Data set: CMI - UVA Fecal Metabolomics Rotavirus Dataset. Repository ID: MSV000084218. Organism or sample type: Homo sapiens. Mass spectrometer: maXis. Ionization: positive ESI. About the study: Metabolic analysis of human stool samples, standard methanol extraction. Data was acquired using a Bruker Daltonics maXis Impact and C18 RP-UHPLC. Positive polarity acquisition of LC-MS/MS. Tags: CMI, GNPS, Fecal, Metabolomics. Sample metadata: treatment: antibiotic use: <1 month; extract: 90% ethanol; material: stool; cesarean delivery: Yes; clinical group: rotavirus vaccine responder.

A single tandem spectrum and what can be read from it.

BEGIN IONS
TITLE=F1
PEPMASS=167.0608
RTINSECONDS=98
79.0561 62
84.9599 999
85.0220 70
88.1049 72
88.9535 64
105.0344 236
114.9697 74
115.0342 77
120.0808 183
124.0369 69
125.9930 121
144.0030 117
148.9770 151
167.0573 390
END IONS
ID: Unknown.
